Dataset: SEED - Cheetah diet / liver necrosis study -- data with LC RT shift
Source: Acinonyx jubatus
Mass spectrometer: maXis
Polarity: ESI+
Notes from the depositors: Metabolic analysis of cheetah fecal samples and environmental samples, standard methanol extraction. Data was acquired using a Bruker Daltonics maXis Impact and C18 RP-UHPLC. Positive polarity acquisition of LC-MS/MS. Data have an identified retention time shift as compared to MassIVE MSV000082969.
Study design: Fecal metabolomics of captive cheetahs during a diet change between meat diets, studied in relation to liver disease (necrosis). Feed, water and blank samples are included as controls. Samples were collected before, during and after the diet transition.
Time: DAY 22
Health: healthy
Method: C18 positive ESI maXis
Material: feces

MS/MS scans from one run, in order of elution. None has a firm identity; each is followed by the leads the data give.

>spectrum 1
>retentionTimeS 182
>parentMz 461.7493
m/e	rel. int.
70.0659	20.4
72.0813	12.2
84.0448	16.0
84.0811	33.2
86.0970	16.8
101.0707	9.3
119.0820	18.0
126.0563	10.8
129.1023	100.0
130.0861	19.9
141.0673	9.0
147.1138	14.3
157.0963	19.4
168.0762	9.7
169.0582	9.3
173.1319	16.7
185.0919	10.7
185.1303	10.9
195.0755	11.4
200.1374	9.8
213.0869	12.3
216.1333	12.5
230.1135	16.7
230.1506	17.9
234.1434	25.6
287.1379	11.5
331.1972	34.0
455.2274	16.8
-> Small ions: 173.1319 C13H17+, 168.0762 C7H10N3O2+, 129.1023 C6H13N2O+, 101.0707 C4H9N2O+, 86.0970 C5H12N+, 84.0811 C5H10N+, 84.0448 C4H6NO+, 72.0813 C4H10N+, 70.0659 C4H8N+. Possible markers: 86.0970 (leucine or isoleucine immonium), 84.0811 (lysine or pipecolate immonium), 84.0448 (glutamate or glutamine fragment).

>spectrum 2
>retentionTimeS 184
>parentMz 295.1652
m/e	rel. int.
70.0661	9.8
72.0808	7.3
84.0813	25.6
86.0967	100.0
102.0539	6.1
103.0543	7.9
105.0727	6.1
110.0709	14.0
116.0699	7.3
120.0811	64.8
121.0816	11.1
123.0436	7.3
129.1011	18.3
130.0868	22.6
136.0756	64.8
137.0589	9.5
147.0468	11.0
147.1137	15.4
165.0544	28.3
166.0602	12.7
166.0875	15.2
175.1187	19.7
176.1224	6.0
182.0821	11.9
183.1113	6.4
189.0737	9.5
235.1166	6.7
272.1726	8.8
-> [M+H]+ of C15H22N2O4; a weak lead is H-Leu-Tyr-OH, CC(C)CC(N)C(=O)NC(Cc1ccc(O)cc1)C(=O)O or something close to it. Likely class: Carboxylic acids and derivatives.
Peak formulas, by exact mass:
- 182.0821 = C9H12NO3+
- 165.0544 = C9H9O3+
- 147.1137 = C6H15N2O2+
- 137.0589 = C8H9O2+
- 136.0756 = C8H10NO+
- 130.0868 = C6H12NO2+
- 123.0436 = C7H7O2+
- 120.0811 = C8H10N+
- 116.0699 = C5H10NO2+
- 103.0543 = C8H7+
- 86.0967 = C5H12N+
- 84.0813 = C5H10N+
- 72.0808 = C4H10N+
- 70.0661 = C4H8N+
Chance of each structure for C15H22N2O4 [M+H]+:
- H-Leu-Tyr-OH, CC(C)CC(N)C(=O)NC(Cc1ccc(O)cc1)C(=O)O (24%)
- Ile-Tyr, CCC(C)C(N)C(=O)NC(Cc1ccc(O)cc1)C(=O)O (5%)
- none of these (71%)

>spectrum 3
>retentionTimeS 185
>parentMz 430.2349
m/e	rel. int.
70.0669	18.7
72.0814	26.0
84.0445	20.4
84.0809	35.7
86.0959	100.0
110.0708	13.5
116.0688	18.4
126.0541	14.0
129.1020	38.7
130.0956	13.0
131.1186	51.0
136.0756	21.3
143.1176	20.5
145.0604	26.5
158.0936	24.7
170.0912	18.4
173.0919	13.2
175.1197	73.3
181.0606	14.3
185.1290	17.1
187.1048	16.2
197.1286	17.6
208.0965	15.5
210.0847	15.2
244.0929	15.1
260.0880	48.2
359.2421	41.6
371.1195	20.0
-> Small ions: 173.0919 C7H13N2O3+, 145.0604 C5H9N2O3+, 136.0756 C8H10NO+, 131.1186 C6H15N2O+, 110.0708 C5H8N3+, 86.0959 C5H12N+, 84.0809 C5H10N+, 84.0445 C4H6NO+, 72.0814 C4H10N+. Possible markers: 136.0756 (tyrosine immonium), 86.0959 (leucine or isoleucine immonium), 84.0809 (lysine or pipecolate immonium).

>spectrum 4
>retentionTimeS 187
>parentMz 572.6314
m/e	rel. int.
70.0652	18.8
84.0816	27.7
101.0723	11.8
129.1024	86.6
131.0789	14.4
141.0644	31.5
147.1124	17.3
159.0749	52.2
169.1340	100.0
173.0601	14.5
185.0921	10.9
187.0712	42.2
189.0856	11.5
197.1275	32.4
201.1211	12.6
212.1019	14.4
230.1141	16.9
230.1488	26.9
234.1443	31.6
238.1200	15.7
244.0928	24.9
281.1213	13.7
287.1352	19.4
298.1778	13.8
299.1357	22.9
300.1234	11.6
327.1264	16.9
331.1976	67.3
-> Small ions: 169.1340 C9H17N2O+, 147.1124 C6H15N2O2+, 129.1024 C6H13N2O+, 84.0816 C5H10N+, 70.0652 C4H8N+. Possible markers: 84.0816 (lysine or pipecolate immonium), 70.0652 (proline immonium).

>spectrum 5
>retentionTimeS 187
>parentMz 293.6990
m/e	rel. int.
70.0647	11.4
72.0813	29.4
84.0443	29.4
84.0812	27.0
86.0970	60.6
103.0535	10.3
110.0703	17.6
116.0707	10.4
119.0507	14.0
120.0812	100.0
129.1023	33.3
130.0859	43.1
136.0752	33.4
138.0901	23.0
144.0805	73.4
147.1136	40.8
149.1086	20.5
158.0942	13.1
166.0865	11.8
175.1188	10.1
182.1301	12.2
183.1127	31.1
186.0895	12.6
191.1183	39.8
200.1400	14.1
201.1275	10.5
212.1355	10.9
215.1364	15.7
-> Small ions: 86.0970 C5H12N+, 84.0812 C5H10N+, 84.0443 C4H6NO+, 72.0813 C4H10N+, 70.0647 C4H8N+. Possible markers: 86.0970 (leucine or isoleucine immonium), 84.0812 (lysine or pipecolate immonium), 84.0443 (glutamate or glutamine fragment).

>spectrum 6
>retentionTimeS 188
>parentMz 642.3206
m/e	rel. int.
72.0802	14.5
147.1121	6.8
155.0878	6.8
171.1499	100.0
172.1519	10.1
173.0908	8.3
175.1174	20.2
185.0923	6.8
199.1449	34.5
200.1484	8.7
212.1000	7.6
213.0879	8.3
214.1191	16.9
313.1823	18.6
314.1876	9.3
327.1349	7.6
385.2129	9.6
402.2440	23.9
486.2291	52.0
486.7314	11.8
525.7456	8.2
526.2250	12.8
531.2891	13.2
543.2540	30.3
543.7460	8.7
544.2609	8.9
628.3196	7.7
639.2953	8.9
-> Small ions: 171.1499 C9H19N2O+, 147.1121 C6H15N2O2+, 72.0802 C4H10N+.

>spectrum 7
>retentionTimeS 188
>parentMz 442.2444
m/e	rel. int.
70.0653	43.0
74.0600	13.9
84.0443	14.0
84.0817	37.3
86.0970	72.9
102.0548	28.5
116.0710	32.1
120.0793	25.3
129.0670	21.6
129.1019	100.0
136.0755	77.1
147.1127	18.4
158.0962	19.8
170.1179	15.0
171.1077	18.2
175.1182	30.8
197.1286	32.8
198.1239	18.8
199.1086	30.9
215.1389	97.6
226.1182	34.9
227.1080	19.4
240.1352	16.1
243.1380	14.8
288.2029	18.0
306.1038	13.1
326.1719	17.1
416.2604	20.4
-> Small ions: 170.1179 C9H16NO2+, 158.0962 C11H12N+, 147.1127 C6H15N2O2+, 116.0710 C5H10NO2+, 102.0548 C4H8NO2+, 86.0970 C5H12N+, 84.0443 C4H6NO+, 74.0600 C3H8NO+, 70.0653 C4H8N+. Possible markers: 86.0970 (leucine or isoleucine immonium), 70.0653 (proline immonium).

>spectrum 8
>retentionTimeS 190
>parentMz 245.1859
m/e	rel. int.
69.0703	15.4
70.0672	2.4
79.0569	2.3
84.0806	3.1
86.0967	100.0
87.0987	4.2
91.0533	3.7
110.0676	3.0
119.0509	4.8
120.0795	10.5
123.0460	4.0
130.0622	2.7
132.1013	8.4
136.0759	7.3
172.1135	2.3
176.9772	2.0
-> C12H25N2O3+; most likely C12H24N2O3 as [M+H]+. No structure assigned. Likely class: Carboxylic acids and derivatives. This scan alone may not settle the call.
Peak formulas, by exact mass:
- 132.1013 = C6H14NO2+
- 86.0967 = C5H12N+
- 69.0703 = C5H9+

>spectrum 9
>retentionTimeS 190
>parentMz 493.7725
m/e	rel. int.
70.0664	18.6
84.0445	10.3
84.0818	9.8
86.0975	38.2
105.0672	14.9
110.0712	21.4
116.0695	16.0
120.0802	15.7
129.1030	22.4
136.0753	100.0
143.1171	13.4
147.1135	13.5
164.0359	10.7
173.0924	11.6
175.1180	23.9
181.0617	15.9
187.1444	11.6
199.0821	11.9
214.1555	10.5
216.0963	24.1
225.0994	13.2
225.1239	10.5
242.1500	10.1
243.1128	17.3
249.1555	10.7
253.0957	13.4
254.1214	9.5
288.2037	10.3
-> Small ions: 129.1030 C6H13N2O+, 120.0802 C8H10N+, 110.0712 C5H8N3+, 84.0445 C4H6NO+. Possible markers: 120.0802 (phenylalanine immonium), 110.0712 (histidine immonium).

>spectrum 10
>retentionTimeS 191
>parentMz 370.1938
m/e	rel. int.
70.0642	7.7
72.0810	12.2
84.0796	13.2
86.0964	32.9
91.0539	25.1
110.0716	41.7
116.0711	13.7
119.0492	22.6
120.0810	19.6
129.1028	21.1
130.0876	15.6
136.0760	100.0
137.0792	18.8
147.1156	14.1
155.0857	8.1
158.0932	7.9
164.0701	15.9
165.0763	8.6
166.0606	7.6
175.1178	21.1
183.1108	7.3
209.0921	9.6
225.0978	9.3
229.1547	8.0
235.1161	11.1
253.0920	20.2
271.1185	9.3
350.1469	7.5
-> Small ions: 155.0857 C12H11+, 136.0760 C8H10NO+, 129.1028 C6H13N2O+, 120.0810 C8H10N+, 116.0711 C5H10NO2+, 91.0539 C7H7+, 86.0964 C5H12N+, 72.0810 C4H10N+. Possible markers: 136.0760 (tyrosine immonium), 120.0810 (phenylalanine immonium), 91.0539 (benzyl or tropylium).

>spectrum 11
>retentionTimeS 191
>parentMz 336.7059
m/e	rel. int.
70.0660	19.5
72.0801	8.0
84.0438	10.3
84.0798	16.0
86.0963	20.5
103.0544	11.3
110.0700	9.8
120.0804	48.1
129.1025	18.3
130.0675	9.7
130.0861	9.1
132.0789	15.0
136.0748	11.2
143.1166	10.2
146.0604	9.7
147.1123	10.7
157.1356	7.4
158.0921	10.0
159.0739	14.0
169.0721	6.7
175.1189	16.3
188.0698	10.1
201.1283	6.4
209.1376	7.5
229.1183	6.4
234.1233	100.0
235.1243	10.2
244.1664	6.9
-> Small ions: 129.1025 C6H13N2O+, 120.0804 C8H10N+, 103.0544 C8H7+, 86.0963 C5H12N+, 84.0438 C4H6NO+, 72.0801 C4H10N+. Possible markers: 120.0804 (phenylalanine immonium), 86.0963 (leucine or isoleucine immonium).

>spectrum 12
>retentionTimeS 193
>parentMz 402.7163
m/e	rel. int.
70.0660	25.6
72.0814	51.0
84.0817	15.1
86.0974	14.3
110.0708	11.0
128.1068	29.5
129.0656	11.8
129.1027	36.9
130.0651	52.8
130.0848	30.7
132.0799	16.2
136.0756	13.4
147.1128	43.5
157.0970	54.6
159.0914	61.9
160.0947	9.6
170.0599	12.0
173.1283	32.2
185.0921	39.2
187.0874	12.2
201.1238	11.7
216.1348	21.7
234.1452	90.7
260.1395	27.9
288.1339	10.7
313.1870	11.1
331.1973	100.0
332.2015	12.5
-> Small ions: 159.0914 C10H11N2+, 147.1128 C6H15N2O2+, 136.0756 C8H10NO+, 130.0651 C9H8N+, 129.1027 C6H13N2O+, 129.0656 C5H9N2O2+, 110.0708 C5H8N3+, 72.0814 C4H10N+. Possible markers: 159.0914 (tryptophan immonium), 130.0651 (indole methylene).

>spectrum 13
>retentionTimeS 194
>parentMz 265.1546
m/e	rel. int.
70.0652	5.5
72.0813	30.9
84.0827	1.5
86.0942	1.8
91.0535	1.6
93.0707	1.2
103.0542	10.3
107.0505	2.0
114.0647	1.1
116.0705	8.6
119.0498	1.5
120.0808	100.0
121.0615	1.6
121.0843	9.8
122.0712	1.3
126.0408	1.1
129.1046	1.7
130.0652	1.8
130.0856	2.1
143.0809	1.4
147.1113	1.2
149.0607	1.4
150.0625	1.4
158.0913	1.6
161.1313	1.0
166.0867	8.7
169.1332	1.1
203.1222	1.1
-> C14H21N2O3+; most likely C14H20N2O3 as [M+H]+. No structure assigned. Likely class: Carboxylic acids and derivatives.
Peak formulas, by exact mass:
- 166.0867 = C9H12NO2+ (loss of C5H9NO)
- 120.0808 = C8H10N+
- 116.0705 = C5H10NO2+
- 103.0542 = C8H7+
- 72.0813 = C4H10N+
- 70.0652 = C4H8N+
Chance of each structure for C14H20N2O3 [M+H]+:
- Valylphenylalanine, CC(C)C(N)C(=O)NC(Cc1ccccc1)C(=O)O (10%)
- none of these (90%)

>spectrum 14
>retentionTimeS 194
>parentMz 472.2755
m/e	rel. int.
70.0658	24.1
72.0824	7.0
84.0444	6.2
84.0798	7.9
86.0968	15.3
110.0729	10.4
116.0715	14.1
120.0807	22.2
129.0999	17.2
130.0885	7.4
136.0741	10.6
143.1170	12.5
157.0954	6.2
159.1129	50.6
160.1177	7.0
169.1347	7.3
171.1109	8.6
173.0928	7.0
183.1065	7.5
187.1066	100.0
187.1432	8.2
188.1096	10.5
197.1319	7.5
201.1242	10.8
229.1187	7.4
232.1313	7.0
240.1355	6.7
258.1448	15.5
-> C21H38N5O7+; most likely C21H37N5O7 as [M+H]+. No structure assigned. Likely class: Polypeptides. This scan alone may not settle the call.
Peak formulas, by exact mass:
- 258.1448 = C11H20N3O4+
- 229.1187 = C10H17N2O4+
- 201.1242 = C9H17N2O3+
- 197.1319 = C15H17+
- 187.1432 = C9H19N2O2+
- 173.0928 = C7H13N2O3+
- 159.1129 = C7H15N2O2+
- 136.0741 = C6H8N4+•
- 120.0807 = C8H10N+
- 116.0715 = C5H10NO2+
- 86.0968 = C5H12N+
- 84.0444 = C4H6NO+
- 70.0658 = C4H8N+

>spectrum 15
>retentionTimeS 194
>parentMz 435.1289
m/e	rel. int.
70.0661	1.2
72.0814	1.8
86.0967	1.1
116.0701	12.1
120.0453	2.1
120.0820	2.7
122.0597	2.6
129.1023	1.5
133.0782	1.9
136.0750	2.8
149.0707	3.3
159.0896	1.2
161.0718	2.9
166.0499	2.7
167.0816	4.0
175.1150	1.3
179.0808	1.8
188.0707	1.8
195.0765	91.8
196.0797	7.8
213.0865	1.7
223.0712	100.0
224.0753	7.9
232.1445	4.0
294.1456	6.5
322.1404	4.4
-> Ion formula C21H23O10+; adduct and structure open. This scan alone may not settle the call. Some main peaks are unassigned, so the spectrum may be mixed.

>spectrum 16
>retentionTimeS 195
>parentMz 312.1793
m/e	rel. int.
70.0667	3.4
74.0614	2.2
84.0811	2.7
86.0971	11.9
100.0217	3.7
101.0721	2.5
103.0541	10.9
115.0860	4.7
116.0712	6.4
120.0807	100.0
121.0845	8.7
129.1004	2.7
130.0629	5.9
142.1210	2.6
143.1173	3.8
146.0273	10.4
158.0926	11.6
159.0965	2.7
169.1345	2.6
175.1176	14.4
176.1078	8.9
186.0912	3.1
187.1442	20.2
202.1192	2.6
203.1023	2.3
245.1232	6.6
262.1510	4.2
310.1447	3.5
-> Small ions: 120.0807 C8H10N+, 116.0712 C5H10NO2+, 103.0541 C8H7+, 86.0971 C5H12N+. Possible markers: 120.0807 (phenylalanine immonium).

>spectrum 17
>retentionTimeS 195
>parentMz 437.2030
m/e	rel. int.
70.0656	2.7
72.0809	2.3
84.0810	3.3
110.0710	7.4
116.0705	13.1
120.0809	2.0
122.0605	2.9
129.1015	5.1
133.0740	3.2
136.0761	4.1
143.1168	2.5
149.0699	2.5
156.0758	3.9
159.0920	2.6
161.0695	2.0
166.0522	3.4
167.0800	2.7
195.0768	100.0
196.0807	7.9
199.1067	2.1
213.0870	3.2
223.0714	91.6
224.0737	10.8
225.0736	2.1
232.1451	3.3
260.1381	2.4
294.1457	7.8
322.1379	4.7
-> Best ion formula, uncertain: C20H29N4O7+.
Peak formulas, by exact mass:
- 294.1457 = C14H20N3O4+
- 223.0714 = C10H11N2O4+
- 195.0768 = C9H11N2O3+
- 136.0761 = C8H10NO+
- 129.1015 = C6H13N2O+
- 116.0705 = C5H10NO2+
- 110.0710 = C5H8N3+

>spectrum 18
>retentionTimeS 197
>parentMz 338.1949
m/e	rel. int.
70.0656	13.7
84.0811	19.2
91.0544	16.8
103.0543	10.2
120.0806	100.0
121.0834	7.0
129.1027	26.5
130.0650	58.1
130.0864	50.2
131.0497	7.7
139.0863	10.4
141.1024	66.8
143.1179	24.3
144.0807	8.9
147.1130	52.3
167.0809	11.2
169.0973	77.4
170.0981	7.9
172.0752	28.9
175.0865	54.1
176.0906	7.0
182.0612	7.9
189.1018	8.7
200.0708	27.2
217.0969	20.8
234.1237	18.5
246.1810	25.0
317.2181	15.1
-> Small ions: 147.1130 C6H15N2O2+, 144.0807 C10H10N+, 143.1179 C7H15N2O+, 141.1024 C7H13N2O+, 130.0864 C6H12NO2+, 130.0650 C9H8N+, 129.1027 C6H13N2O+, 120.0806 C8H10N+, 103.0543 C8H7+, 91.0544 C7H7+, 84.0811 C5H10N+, 70.0656 C4H8N+. Possible markers: 130.0650 (indole methylene), 120.0806 (phenylalanine immonium), 91.0544 (benzyl or tropylium).

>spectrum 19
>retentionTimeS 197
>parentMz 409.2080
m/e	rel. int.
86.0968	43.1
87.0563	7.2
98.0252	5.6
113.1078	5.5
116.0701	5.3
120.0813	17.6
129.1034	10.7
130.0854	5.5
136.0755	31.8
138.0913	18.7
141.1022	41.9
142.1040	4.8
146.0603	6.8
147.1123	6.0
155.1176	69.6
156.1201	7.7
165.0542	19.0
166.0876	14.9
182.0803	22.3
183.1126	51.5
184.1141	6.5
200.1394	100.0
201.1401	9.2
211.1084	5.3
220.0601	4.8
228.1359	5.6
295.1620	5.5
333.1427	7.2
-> [M+H]+ of C19H28N4O6; a weak lead is Asn-Leu-Tyr, CC(C)CC(NC(=O)C(N)CC(N)=O)C(=O)NC(Cc1ccc(O)cc1)C(=O)O or something close to it. Likely class: Polypeptides.
Peak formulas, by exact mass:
- 295.1620 = C10H23N4O6+
- 220.0601 = C11H10NO4+
- 211.1084 = C10H15N2O3+
- 200.1394 = C9H18N3O2+
- 183.1126 = C9H15N2O2+
- 182.0803 = C9H12NO3+
- 165.0542 = C9H9O3+
- 155.1176 = C8H15N2O+
- 147.1123 = C6H15N2O2+
- 146.0603 = C9H8NO+
- 141.1022 = C7H13N2O+
- 138.0913 = C8H12NO+
- 136.0755 = C8H10NO+
- 130.0854 = C6H12NO2+
- 120.0813 = C8H10N+
- 116.0701 = C5H10NO2+
- 113.1078 = C6H13N2+
- 86.0968 = C5H12N+
Chance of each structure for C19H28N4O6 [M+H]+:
- Asn-Leu-Tyr, CC(C)CC(NC(=O)C(N)CC(N)=O)C(=O)NC(Cc1ccc(O)cc1)C(=O)O (42%)
- Asn-Ile-Tyr, CCC(C)C(NC(=O)C(N)CC(N)=O)C(=O)NC(Cc1ccc(O)cc1)C(=O)O (10%)
- none of these (48%)
